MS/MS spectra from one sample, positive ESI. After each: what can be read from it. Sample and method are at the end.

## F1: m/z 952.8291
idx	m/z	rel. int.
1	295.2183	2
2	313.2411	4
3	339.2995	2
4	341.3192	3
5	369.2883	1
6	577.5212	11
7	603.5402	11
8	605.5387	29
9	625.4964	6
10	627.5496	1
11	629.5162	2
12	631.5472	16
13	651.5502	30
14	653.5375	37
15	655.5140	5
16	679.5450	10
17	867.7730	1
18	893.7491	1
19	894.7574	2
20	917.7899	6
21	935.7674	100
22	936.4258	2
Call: Composition C61H110NO6+; not identified further. A better scan would help confirm this. Retention time: 27.9 min.

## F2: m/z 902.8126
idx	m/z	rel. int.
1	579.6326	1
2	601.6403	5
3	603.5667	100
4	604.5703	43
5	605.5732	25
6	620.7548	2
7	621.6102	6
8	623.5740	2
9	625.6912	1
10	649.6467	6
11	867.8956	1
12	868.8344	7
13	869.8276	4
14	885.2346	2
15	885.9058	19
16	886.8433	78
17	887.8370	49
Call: Best ion formula, uncertain: C57H108NO6+. A better scan would help confirm this. Retention time: 27.9 min.

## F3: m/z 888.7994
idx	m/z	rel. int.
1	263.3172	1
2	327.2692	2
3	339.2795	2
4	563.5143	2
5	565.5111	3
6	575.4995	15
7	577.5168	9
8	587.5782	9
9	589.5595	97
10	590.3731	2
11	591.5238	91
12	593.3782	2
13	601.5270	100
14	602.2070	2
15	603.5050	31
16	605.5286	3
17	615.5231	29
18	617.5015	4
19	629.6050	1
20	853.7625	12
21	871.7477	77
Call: Composition C56H106NO6+; not identified further. Class: Glycerolipids. A better scan would help confirm this. Retention time: 27.9 min.
Annotated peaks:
853.7625 = C56H101O5+
615.5231 = C39H69NO4+•
591.5238 = C37H69NO4+•
587.5782 = C40H75O2+
577.5168 = C37H69O4+

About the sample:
Organism or sample type: Homo sapiens
Preparation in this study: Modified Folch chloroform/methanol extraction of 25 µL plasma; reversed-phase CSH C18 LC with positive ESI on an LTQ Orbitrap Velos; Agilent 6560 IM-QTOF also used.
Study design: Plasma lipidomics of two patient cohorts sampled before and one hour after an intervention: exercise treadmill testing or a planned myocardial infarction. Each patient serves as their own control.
Extract: modified Folch chloroform/methanol
Material: plasma
Method: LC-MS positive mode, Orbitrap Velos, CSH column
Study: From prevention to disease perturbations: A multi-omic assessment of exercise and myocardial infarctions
